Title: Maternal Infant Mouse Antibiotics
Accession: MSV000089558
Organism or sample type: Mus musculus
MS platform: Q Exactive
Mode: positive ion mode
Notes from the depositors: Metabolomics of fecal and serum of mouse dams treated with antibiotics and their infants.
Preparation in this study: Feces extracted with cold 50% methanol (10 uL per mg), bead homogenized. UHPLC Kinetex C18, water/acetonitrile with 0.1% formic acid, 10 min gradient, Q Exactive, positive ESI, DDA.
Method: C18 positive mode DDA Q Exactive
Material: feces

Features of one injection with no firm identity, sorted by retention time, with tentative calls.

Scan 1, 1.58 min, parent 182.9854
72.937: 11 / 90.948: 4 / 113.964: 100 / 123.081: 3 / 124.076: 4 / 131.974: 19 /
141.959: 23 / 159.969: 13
Likely inorganic or metal-containing ion. Confidence 0.80.

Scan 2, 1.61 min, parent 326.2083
70.065: 100 (C4H8N+) / 72.081: 12 (C4H10N+) / 84.081: 9 (C5H10N+) / 86.097: 24 (C5H12N+) / 110.071: 6 (C5H8N3+) / 116.071: 17 (C5H10NO2+) /
125.060: 16 (C7H9O2+) / 126.055: 8 (C6H8NO2+) / 183.149: 30 (C10H19N2O+) / 193.123: 8 (C12H17O2+) / 211.144: 32 (C11H19N2O2+) / 213.124: 87 (C10H17N2O3+) /
214.127: 7 / 326.208: 13 (C16H28N3O4+ (precursor))
[M+H]+ of C16H27N3O4; a weak lead is Ile-Pro-Pro, CCC(C)C(N)C(=O)N1CCCC1C(=O)N1CCCC1C(=O)O or something close to it. Likely class: Polypeptides. Confidence 0.55.
Possible structures for C16H27N3O4 [M+H]+ (probability): 0.55 Ile-Pro-Pro, CCC(C)C(N)C(=O)N1CCCC1C(=O)N1CCCC1C(=O)O | 0.13 Leu-Pro-Pro, CC(C)CC(N)C(=O)N1CCCC1C(=O)N1CCCC1C(=O)O | 0.32 something else

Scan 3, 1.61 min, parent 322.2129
144.081: 74 (C10H10N+) / 145.084: 5 / 151.123: 10 (C9H15N2+) / 156.081: 3 / 173.107: 11 (C11H13N2+) / 174.076: 6 /
185.107: 9 / 235.181: 4 (C14H23N2O+ loss of C3H5NO2) / 276.123: 6 / 278.223: 12 (C16H28N3O+ loss of CO2) / 280.202: 7 (C15H26N3O2+ loss of C2H2O) / 288.123: 6 /
305.150: 10 / 322.213: 100 (C17H28N3O3+ (precursor))
Best ion formula, uncertain: C17H28N3O3+. Confidence 0.66.

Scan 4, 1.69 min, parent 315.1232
60.081: 4 / 70.066: 7 / 81.070: 4 / 85.029: 23 (C4H5O2+) / 86.097: 4 / 105.034: 16 (C7H5O+) /
109.065: 5 (C7H9O+) / 116.071: 8 / 137.060: 10 (C8H9O2+) / 149.060: 100 (C9H9O2+) / 150.063: 9 / 155.071: 6 (C8H11O3+) /
173.129: 3 / 299.104: 3
[M+H]+ of C18H18O5; best candidate, uncertain: Diethylene glycol dibenzoate, O=C(OCCOCCOC(=O)c1ccccc1)c1ccccc1. Confidence 0.51.
Possible structures for C18H18O5 [M+H]+ (probability): 0.51 Diethylene glycol dibenzoate, O=C(OCCOCCOC(=O)c1ccccc1)c1ccccc1 | 0.49 something else

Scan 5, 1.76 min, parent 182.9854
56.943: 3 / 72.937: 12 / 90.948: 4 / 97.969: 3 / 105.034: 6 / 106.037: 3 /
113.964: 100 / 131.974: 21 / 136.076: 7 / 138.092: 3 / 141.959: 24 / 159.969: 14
Likely inorganic or metal-containing ion. Confidence 0.80.

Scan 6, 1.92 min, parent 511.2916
58.066: 13 (C3H8N+) / 70.066: 24 (C4H8N+) / 72.081: 36 (C4H10N+) / 84.081: 23 (C5H10N+) / 86.097: 8 (C5H12N+) / 112.112: 100 (C7H14N+) /
113.116: 8 / 129.139: 65 (C7H17N2+) / 177.055: 22 (C10H9O3+) / 213.124: 15 (C10H17N2O3+) / 253.155: 14 (C13H21N2O3+) / 265.155: 8 (C14H21N2O3+) /
437.208: 8 (C25H29N2O5+ loss of C3H10N2) / 511.292: 35 (C28H39N4O5+ (precursor))
Best ion formula, uncertain: C28H39N4O5+. Confidence 0.66.

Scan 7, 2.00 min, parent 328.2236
70.066: 22 (C4H8N+) / 72.081: 43 (C4H10N+) / 84.081: 6 (C5H10N+) / 86.097: 40 (C5H12N+) / 116.071: 100 (C5H10NO2+) / 117.074: 6 /
120.045: 3 / 120.081: 21 (C8H10N+) / 168.102: 4 / 185.165: 43 (C10H21N2O+) / 186.168: 4 / 213.160: 16 (C11H21N2O2+) /
242.175: 9 (C13H24NO3+ loss of C3H6N2O) / 313.249: 4
[M+H]+ of C16H29N3O4; a weak lead is Leu-Val-Pro, CC(C)CC(N)C(=O)NC(C(=O)N1CCCC1C(=O)O)C(C)C or something close to it. Likely class: Carboxylic acids and derivatives. Confidence 0.52.
Possible structures for C16H29N3O4 [M+H]+ (probability): 0.10 Ile-Val-Pro, CCC(C)C(N)C(=O)NC(C(=O)N1CCCC1C(=O)O)C(C)C | 0.08 Val-Ile-Pro, CCC(C)C(NC(=O)C(N)C(C)C)C(=O)N1CCCC1C(=O)O | 0.06 Leu-Val-Pro, CC(C)CC(N)C(=O)NC(C(=O)N1CCCC1C(=O)O)C(C)C | 0.04 Val-Leu-Pro, CC(C)CC(NC(=O)C(N)C(C)C)C(=O)N1CCCC1C(=O)O | 0.72 something else

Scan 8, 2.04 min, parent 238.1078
105.034: 5 (C7H5O+) / 121.065: 100 (C8H9O+) / 122.068: 9 / 149.060: 4 (C9H9O2+ loss of C3H7NO2) / 163.076: 4 / 188.034: 9 /
192.066: 10 (C10H10NO3+ loss of C2H6O) / 220.097: 21 (C12H14NO3+ loss of H2O) / 221.101: 3 / 221.129: 7 / 238.108: 3 (C12H16NO4+ (precursor))
Likely 4-[2-(4-hydroxyphenyl)ethylamino]-4-oxobutanoic acid, O=C(O)CCC(=O)NCCc1ccc(O)cc1 (C12H15NO4, [M+H]+). Likely class: Phenols. Confidence 0.74.
Possible structures for C12H15NO4 [M+H]+ (probability): 0.74 4-[2-(4-hydroxyphenyl)ethylamino]-4-oxobutanoic acid, O=C(O)CCC(=O)NCCc1ccc(O)cc1 | 0.26 something else

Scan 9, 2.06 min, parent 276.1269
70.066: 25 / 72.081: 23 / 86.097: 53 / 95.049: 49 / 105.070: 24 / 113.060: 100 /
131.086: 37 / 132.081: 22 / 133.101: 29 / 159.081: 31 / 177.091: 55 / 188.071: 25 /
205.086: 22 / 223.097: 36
Candidate ion formulas, none certain: C12H22NO4S+ (78% of fragment height). If right, neutral C12H21NO4S, [M+H]+. If C12H22NO4S+: main product ions: 177.091 C11H13O2+, 159.081 C11H11O+, 133.101 C10H13+, 132.081 C9H10N+, 131.086 C10H11+, 113.060 C6H9O2+, 105.070 C8H9+, 95.049 C6H7O+, 86.097 C5H12N+, 72.081 C4H10N+, 70.066 C4H8N+. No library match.

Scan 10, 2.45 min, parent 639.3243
70.065: 35 (C4H8N+) / 86.097: 38 (C5H12N+) / 116.071: 94 (C5H10NO2+) / 120.081: 50 (C8H10N+) / 126.055: 37 (C6H8NO2+) / 138.055: 70 (C7H8NO2+) /
144.066: 46 (C6H10NO3+) / 166.087: 50 (C9H12NO2+) / 186.092: 100 (C12H12NO+) / 217.118: 47 (C9H17N2O4+) / 232.097: 70 (C13H14NO3+) / 264.124: 52 (C14H18NO4+) /
311.176: 74 (C19H23N2O2+) / 341.186: 70 (C20H25N2O3+)
Ion C30H47N4O11+, likely [M+H]+ of C30H46N4O11; structure open. Confidence 0.84.
Possible structures for C30H46N4O11 [M+H]+ (probability): 0.11 CC(C)CC(NC(=O)C(Cc1ccccc1)NCC(=O)C(O)C(O)C(O)CO)C(=O)NC(C(=O)N1CCCC1C(=O)O)C(C)O (in silico) | 0.89 something else

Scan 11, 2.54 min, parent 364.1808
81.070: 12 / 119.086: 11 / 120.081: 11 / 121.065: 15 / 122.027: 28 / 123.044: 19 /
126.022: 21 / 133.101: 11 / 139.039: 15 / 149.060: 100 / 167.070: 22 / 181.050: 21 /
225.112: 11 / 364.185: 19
Small ions: 139.039 C7H7O3+, 133.101 C10H13+, 123.044 C7H7O2+, 121.065 C8H9O+, 120.081 C8H10N+, 119.086 C9H11+, 81.070 C6H9+. Formula: undetermined. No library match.

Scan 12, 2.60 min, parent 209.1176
93.070: 28 (C7H9+) / 105.034: 26 (C7H5O+) / 105.070: 24 (C8H9+) / 107.086: 39 (C8H11+) / 121.065: 26 (C8H9O+ loss of C4H8O2) / 121.101: 33 /
124.076: 27 / 131.086: 100 (C10H11+ loss of C2H6O3) / 133.101: 32 (C10H13+ loss of C2H4O3) / 145.101: 40 (C11H13+ loss of CH2O2 + H2O) / 149.060: 56 (C9H9O2+ loss of C3H8O) / 149.096: 67 (C10H13O+ loss of C2H4O2) /
163.112: 33 (C11H15O+ loss of CH2O2) / 209.117: 38 (C12H17O3+ (precursor))
[M+H-H2O]+ of C12H18O4; a weak lead is 12-hydroxyjasmonic acid, O=C(O)CC1CCC(=O)C1CC=CCCO or something close to it. Confidence 0.62.
Possible structures for C12H18O4 [M+H-H2O]+ (probability): 0.22 12-hydroxyjasmonic acid, O=C(O)CC1CCC(=O)C1CC=CCCO | 0.06 4'-hydroxyjasmonic acid, CC(O)C=CCC1C(=O)CCC1CC(=O)O | 0.72 something else

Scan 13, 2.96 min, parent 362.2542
67.055: 36 (C5H7+) / 81.070: 70 (C6H9+) / 95.049: 34 (C6H7O+) / 107.086: 39 (C8H11+) / 109.101: 36 (C8H13+) / 121.101: 38 /
125.096: 35 (C8H13O+) / 137.096: 100 (C9H13O+) / 147.117: 46 (C11H15+) / 155.107: 49 (C9H15O2+) / 173.117: 49 (C9H17O3+) / 273.185: 44 (C18H25O2+ loss of H11NO4) /
291.196: 95 (C18H27O3+ loss of H9NO3) / 309.206: 70 (C18H29O4+ loss of 2 H2O + NH3)
[M+NH4]+ of C18H32O6; a weak lead is delta14-9-PhytoF, CCC(O)C=CC(O)C1CC(O)C(CCCCCCCC(=O)O)O1 or something close to it. Confidence 0.59.
Possible structures for C18H32O6 [M+NH4]+ (probability): 0.13 delta14-10-PhytoF, CCC(O)C=CC1OC(C(O)CCCCCCCC(=O)O)CC1O | 0.09 delta14-9-PhytoF, CCC(O)C=CC(O)C1CC(O)C(CCCCCCCC(=O)O)O1 | 0.04 delta10-13-PhytoF, CCC1OC(C(O)C=CC(O)CCCCCCCC(=O)O)CC1O | 0.04 FA 18:2+4O, CCC(O)C1CC(O)C(C=CC(O)CCCCCCCC(=O)O)O1 | 0.70 something else

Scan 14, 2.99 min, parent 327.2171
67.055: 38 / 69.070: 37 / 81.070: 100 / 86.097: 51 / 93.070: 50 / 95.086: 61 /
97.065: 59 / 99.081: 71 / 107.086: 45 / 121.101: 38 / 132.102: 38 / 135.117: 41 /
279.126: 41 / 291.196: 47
Mass differences fit 2 H2O to 291.196. Small ions: 135.117 C10H15+, 132.102 C6H14NO2+, 107.086 C8H11+, 99.081 C6H11O+, 97.065 C6H9O+, 95.086 C7H11+, 93.070 C7H9+, 86.097 C5H12N+, 81.070 C6H9+, 69.070 C5H9+, 67.055 C5H7+. Possible markers: 86.097 (leucine or isoleucine immonium). Formula: undetermined. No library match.

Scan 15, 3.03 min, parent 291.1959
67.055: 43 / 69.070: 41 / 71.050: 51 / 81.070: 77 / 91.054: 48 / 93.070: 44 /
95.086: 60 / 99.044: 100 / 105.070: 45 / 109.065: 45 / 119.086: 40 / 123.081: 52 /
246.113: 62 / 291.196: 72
Small ions: 123.081 C8H11O+, 119.086 C9H11+, 109.065 C7H9O+, 105.070 C8H9+, 99.044 C5H7O2+, 95.086 C7H11+, 93.070 C7H9+, 91.054 C7H7+, 81.070 C6H9+, 71.050 C4H7O+, 69.070 C5H9+, 67.055 C5H7+. Possible markers: 91.054 (benzyl or tropylium). Formula: undetermined. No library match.

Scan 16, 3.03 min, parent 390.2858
70.066: 68 / 81.070: 41 (C6H9+) / 93.070: 24 (C7H9+) / 95.086: 33 (C7H11+) / 107.086: 28 (C8H11+) / 109.101: 31 (C8H13+) /
116.071: 36 / 121.101: 33 / 133.101: 23 (C10H13+) / 149.024: 100 (C8H5O3+) / 149.060: 42 (C9H9O2+) / 151.039: 58 (C8H7O3+) /
195.065: 32 (C10H11O4+) / 277.155: 32
Best ion formula, uncertain: C20H40NO6+. This scan alone may not settle the call. Confidence 0.86.

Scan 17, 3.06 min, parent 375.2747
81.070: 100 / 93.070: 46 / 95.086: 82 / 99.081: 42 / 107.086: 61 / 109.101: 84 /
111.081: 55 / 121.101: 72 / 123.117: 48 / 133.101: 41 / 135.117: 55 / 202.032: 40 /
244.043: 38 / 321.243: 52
Mass differences fit 3 H2O to 321.243. Small ions: 135.117 C10H15+, 133.101 C10H13+, 123.117 C9H15+, 111.081 C7H11O+, 109.101 C8H13+, 107.086 C8H11+, 99.081 C6H11O+, 95.086 C7H11+, 93.070 C7H9+, 81.070 C6H9+. Formula: undetermined. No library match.

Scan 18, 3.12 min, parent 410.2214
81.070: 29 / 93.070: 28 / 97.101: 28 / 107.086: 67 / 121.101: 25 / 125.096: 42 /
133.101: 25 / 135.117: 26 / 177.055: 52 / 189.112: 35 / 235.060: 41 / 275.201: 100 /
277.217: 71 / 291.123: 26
Small ions: 135.117 C10H15+, 133.101 C10H13+, 125.096 C8H13O+, 107.086 C8H11+, 97.101 C7H13+, 93.070 C7H9+, 81.070 C6H9+. Formula: undetermined. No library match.

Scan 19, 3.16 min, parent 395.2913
70.066: 31 (C4H8N+) / 72.081: 71 (C4H10N+) / 81.070: 38 (C6H9+) / 86.097: 47 (C5H12N+) / 119.086: 28 (C9H11+) / 175.076: 28 (C11H11O2+) /
201.091: 42 (C13H13O2+) / 201.128: 28 (C14H17O+) / 211.112: 57 (C15H15O+) / 229.123: 41 / 269.175: 63 (C15H25O4+) / 271.169: 49 /
342.243: 54 (C22H32NO2+ loss of 2 H2O + NH3) / 359.270: 100 (C22H35N2O2+ loss of 2 H2O)
Ion C22H39N2O4+, likely [M+H]+ of C22H38N2O4; structure open. Confidence 0.73.

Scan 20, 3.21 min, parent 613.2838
70.066: 31 (C4H8N+) / 72.081: 32 (C4H10N+) / 86.097: 55 (C5H12N+) / 116.071: 23 (C5H10NO2+) / 126.022: 100 (C2H8NO3S+) / 206.118: 33 (C12H16NO2+) /
208.064: 31 (C7H14NO4S+) / 209.133: 35 / 227.143: 39 (C16H19O+) / 319.243: 39 / 337.253: 78 / 365.148: 50 /
462.268: 85 / 480.278: 28
[M+NH4]+ of C26H45NO10S2; a weak lead is 3-Sulfocholyltaurine, CC(CCC(=O)NCCS(=O)(=O)O)C1CCC2C3C(O)CC4CC(OS(=O)(=O)O)CCC4(C)C3CC(O)C12C or something close to it. Likely class: Steroids and steroid derivatives. Confidence 0.51.
Possible structures for C26H45NO10S2 [M+NH4]+ (probability): 0.39 3-Sulfocholyltaurine, CC(CCC(=O)NCCS(=O)(=O)O)C1CCC2C3C(O)CC4CC(OS(=O)(=O)O)CCC4(C)C3CC(O)C12C | 0.04 CC(CCC(=O)NCCS(=O)(=O)O)C1CCC2C3C(OS(=O)(=O)O)CC4CC(O)CCC4(C)C3CC(O)C12C | 0.57 something else

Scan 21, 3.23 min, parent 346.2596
60.045: 100 (C2H6NO+) / 67.055: 12 (C5H7+) / 81.070: 17 (C6H9+) / 93.070: 14 (C7H9+) / 95.086: 16 (C7H11+) / 107.086: 10 (C8H11+) /
109.101: 14 (C8H13+) / 119.086: 11 (C9H11+) / 121.101: 14 / 169.076: 17 / 215.082: 86 / 275.201: 19 (C18H27O2+ loss of H9NO3) /
293.211: 15 (C18H29O3+ loss of 2 H2O + NH3) / 346.259: 12 (C18H36NO5+ (precursor))
Best ion formula, uncertain: C18H36NO5+. Confidence 0.74.

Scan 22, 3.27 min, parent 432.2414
67.055: 13 (C5H7+) / 69.070: 14 (C5H9+) / 81.070: 19 (C6H9+) / 93.070: 14 (C7H9+) / 95.086: 14 (C7H11+) / 109.101: 19 (C8H13+) /
139.112: 46 (C9H15O+) / 151.112: 32 (C10H15O+) / 155.107: 24 (C9H15O2+) / 173.118: 24 (C9H17O3+) / 211.133: 12 (C12H19O3+) / 275.201: 19 (C18H27O2+) /
293.212: 100 (C18H29O3+) / 294.215: 17
Best ion formula, uncertain: C21H38NO6S+. Confidence 0.74.

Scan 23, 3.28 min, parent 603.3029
70.066: 16 (C4H8N+) / 86.097: 19 (C5H12N+) / 116.071: 86 (C5H10NO2+) / 120.081: 100 (C8H10N+) / 182.081: 18 (C9H12NO3+) / 200.092: 28 (C9H14NO4+) /
210.076: 21 (C10H12NO4+) / 228.087: 13 (C10H14NO5+) / 251.139: 20 (C13H19N2O3+) / 263.140: 42 (C14H19N2O3+) / 295.166: 58 (C15H23N2O4+) / 313.177: 18 (C15H25N2O5+) /
323.161: 27 (C16H23N2O5+) / 341.172: 10 (C16H25N2O6+)
Ion C30H43N4O9+, likely [M+H]+ of C30H42N4O9; structure open. Likely class: Carboxylic acids and derivatives. Confidence 0.88.

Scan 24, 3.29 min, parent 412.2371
67.055: 28 (C5H7+) / 71.086: 24 (C5H11+) / 81.070: 53 (C6H9+) / 95.086: 49 (C7H11+) / 99.081: 22 (C6H11O+) / 109.101: 18 (C8H13+) /
149.096: 17 (C10H13O+) / 151.112: 19 (C10H15O+) / 161.133: 21 (C12H17+) / 179.143: 16 (C12H19O+) / 189.112: 16 (C9H17O4+) / 277.217: 70 /
279.232: 100 / 280.236: 20
Ion C18H38NO7S+, likely [M+NH4]+ of C18H34O7S; structure open. Confidence 0.85.

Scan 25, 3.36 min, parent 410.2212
67.055: 34 (C5H7+) / 81.070: 52 (C6H9+) / 93.070: 32 (C7H9+) / 95.086: 41 (C7H11+) / 107.086: 31 (C8H11+) / 109.101: 29 (C8H13+) /
121.101: 28 / 133.101: 26 (C10H13+) / 137.096: 28 (C9H13O+) / 159.117: 26 (C12H15+) / 275.201: 50 / 277.217: 100 /
293.212: 77 / 375.253: 30
Best ion formula, uncertain: C18H36NO7S+. This scan alone may not settle the call. Confidence 0.87.

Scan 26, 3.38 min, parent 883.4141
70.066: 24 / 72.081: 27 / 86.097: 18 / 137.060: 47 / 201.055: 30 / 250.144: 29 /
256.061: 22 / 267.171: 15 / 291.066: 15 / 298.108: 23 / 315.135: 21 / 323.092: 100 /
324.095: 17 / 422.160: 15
Small ions: 137.060 C8H9O2+, 86.097 C5H12N+, 72.081 C4H10N+, 70.066 C4H8N+. Possible markers: 86.097 (leucine or isoleucine immonium), 70.066 (proline immonium). Formula: undetermined. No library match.

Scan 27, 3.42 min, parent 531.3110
123.044: 19 (C7H7O2+) / 126.022: 80 (C2H8NO3S+) / 149.060: 15 (C9H9O2+) / 151.076: 36 (C9H11O2+) / 208.064: 26 (C7H14NO4S+) / 209.133: 14 /
227.143: 27 (C16H19O+) / 235.148: 25 / 253.159: 27 / 317.227: 34 / 335.237: 100 / 336.241: 24 /
460.252: 28 (C26H38NO4S+ loss of H9NO3) / 478.263: 40 (C26H40NO5S+ loss of 2 H2O + NH3)
Ion C26H47N2O7S+, likely [M+NH4]+ of C26H43NO7S; structure open. Likely class: Steroids and steroid derivatives. Confidence 0.91.
Possible structures for C26H43NO7S [M+NH4]+ (probability): 0.30 7-oxo-taurodeoxycholate, CC(CCC(=O)NCCS(=O)(=O)O)C1CCC2C3C(=O)CC4CC(O)CCC4(C)C3CC(O)C12C | 0.70 something else

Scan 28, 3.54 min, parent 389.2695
81.070: 24 (C6H9+) / 95.086: 23 (C7H11+) / 107.086: 28 (C8H11+) / 109.101: 21 (C8H13+) / 121.101: 25 / 145.101: 21 (C11H13+) /
147.117: 23 (C11H15+) / 159.117: 24 (C12H15+) / 228.048: 100 / 253.195: 36 (C19H25+) / 255.211: 59 (C19H27+) / 274.054: 20 /
353.248: 45 (C24H33O2+ loss of 2 H2O) / 371.258: 52 (C24H35O3+ loss of H2O)
Composition C24H37O4+; not identified further. Confidence 0.98.

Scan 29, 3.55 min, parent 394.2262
67.055: 32 (C5H7+) / 71.086: 46 (C5H11+) / 81.070: 43 (C6H9+) / 95.086: 42 (C7H11+) / 97.101: 38 (C7H13+) / 99.081: 32 (C6H11O+) /
125.096: 57 (C8H13O+) / 151.112: 32 (C10H15O+) / 171.102: 33 (C9H15O3+) / 179.143: 36 (C12H19O+) / 189.112: 56 (C9H17O4+) / 229.123: 35 (C15H17O2+) /
277.216: 100 / 360.217: 35
Composition C18H36NO6S+; not identified further. This scan alone may not settle the call. Confidence 0.95.
